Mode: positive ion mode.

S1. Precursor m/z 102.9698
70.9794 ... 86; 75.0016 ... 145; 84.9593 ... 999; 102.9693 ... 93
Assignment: Likely inorganic or metal-containing ion. Eluted at 5.8 min.

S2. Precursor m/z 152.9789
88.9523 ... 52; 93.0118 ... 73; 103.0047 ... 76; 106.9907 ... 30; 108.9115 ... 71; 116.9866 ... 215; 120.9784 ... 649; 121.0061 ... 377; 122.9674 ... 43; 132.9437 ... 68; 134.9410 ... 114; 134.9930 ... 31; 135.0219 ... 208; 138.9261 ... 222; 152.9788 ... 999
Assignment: Likely inorganic or metal-containing ion. Eluted at 5.8 min.

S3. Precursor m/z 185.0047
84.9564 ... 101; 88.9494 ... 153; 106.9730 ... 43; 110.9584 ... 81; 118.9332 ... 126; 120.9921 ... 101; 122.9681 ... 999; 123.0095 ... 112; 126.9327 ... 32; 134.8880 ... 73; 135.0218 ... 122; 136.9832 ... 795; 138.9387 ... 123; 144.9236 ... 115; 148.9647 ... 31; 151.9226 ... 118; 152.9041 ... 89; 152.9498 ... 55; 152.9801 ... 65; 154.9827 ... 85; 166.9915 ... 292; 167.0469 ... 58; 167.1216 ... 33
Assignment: Likely inorganic or metal-containing ion. This scan alone may not settle the call. Eluted at 5.8 min.

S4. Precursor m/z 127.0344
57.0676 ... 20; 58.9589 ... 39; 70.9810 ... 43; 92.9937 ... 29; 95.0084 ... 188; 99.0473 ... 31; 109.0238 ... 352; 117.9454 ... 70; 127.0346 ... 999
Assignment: Reads as magnesium adduct ion (MgC3H7N2O2+). This scan alone may not settle the call. Eluted at 5.9 min.

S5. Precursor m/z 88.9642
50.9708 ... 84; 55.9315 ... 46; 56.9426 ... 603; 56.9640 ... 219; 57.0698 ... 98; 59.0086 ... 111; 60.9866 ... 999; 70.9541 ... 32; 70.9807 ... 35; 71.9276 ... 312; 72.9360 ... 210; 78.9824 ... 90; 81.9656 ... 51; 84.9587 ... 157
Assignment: Likely inorganic or metal-containing ion. Eluted at 6.0 min.

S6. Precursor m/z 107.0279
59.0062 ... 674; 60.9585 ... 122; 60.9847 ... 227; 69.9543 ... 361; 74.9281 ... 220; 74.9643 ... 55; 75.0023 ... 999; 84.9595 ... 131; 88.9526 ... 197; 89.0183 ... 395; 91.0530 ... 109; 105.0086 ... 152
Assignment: Neutral losses: CH4O to 75.0023, C2H6O to 60.9847. Formula: undetermined. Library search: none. Eluted at 6.0 min.

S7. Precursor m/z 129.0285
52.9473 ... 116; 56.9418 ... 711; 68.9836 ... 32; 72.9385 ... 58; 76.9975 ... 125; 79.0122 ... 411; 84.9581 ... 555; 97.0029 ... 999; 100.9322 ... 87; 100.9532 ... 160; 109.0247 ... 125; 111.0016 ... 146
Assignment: Likely inorganic or metal-containing ion. This scan alone may not settle the call. Eluted at 6.0 min.

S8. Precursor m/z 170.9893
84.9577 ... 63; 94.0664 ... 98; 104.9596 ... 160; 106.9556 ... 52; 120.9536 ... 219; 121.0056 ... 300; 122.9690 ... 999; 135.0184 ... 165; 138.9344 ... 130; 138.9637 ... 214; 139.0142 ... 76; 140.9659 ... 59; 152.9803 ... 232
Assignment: Likely inorganic or metal-containing ion. Eluted at 6.0 min.

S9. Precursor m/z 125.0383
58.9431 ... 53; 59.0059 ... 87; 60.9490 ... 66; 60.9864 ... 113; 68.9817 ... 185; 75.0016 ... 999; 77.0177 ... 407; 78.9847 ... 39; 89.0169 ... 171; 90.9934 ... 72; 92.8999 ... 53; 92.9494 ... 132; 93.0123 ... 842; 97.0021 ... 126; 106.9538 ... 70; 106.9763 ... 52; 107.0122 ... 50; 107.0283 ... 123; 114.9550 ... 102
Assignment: Reads as aluminium adduct ion (AlC2H10O4+). Eluted at 6.0 min.

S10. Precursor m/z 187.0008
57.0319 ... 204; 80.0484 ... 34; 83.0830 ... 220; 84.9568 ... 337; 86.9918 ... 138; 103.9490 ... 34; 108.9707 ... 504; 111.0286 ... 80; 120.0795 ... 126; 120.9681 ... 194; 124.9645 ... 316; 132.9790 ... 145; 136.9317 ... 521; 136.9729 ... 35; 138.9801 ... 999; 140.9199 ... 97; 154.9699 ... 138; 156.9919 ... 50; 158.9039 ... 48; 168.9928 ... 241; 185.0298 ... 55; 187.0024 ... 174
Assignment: Likely inorganic or metal-containing ion. Eluted at 6.0 min.

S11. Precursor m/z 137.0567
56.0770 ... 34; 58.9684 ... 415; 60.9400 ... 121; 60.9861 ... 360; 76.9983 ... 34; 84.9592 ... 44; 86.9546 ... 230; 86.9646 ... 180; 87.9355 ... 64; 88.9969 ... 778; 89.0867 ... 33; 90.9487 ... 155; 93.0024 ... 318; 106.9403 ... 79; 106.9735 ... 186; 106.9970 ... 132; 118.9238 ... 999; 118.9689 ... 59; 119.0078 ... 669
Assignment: Best ion formula, uncertain: C6H10NaO2+. This ion alone may not settle the call. Some main peaks are unassigned, so the spectrum may be mixed. Eluted at 6.1 min.

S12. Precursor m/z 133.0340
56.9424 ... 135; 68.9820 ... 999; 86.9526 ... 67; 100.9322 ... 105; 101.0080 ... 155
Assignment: Reads as magnesium adduct ion (MgC3H9O4+). Eluted at 6.1 min.

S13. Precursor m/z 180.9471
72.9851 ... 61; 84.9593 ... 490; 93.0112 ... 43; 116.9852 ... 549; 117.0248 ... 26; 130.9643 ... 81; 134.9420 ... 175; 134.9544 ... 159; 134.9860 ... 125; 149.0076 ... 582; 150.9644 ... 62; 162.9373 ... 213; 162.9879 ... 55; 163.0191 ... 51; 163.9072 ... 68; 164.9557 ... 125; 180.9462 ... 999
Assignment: Reads as calcium adduct ion (CaC2H5O5S+). Eluted at 6.1 min.

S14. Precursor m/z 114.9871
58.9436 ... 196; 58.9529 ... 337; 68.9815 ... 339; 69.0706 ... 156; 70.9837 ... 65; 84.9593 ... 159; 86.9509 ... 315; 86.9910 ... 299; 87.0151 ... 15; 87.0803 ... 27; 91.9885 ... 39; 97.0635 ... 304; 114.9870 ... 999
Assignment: Likely inorganic or metal-containing ion. Eluted at 6.1 min.

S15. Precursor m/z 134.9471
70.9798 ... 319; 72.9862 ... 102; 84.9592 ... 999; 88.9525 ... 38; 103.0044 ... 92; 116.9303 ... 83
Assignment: Likely inorganic or metal-containing ion. Eluted at 6.1 min.

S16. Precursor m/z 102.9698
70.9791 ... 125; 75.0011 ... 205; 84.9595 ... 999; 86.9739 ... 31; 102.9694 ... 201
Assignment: Likely inorganic or metal-containing ion. Eluted at 6.3 min.

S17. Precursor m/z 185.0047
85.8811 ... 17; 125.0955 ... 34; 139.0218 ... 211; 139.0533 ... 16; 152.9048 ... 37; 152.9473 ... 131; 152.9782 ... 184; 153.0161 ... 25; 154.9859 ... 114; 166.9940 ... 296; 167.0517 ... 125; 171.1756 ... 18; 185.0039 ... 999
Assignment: Likely inorganic or metal-containing ion. This scan alone may not settle the call. Eluted at 6.3 min.

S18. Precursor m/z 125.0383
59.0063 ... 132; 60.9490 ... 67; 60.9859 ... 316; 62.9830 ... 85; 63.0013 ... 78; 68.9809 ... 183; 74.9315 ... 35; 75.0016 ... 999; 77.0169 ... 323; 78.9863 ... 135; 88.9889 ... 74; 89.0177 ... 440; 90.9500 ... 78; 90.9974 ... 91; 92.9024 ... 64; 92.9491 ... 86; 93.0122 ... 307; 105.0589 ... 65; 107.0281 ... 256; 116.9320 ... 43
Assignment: Reads as aluminium adduct ion (AlC2H10O4+). Eluted at 6.5 min.

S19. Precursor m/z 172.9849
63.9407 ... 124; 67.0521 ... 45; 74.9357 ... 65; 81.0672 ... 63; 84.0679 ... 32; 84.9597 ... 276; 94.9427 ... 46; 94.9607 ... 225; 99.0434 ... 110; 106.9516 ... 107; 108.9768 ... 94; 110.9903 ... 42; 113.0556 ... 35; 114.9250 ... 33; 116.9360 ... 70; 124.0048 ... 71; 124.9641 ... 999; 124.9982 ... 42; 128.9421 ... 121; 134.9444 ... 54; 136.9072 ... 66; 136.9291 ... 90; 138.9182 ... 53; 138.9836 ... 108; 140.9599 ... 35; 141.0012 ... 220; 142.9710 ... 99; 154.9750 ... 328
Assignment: Likely inorganic or metal-containing ion. This scan alone may not settle the call. Eluted at 6.6 min.

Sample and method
Instrument: 6545 Q-TOF LC/MS
Study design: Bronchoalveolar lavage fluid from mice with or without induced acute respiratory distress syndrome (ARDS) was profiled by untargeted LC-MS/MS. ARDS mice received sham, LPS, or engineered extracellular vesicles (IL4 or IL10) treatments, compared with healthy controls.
Run type: blank
Dataset: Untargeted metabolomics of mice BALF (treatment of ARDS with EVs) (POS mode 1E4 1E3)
Keywords: BALF, Mouse, ARDS, lung inflammation, Extracellular vesicles
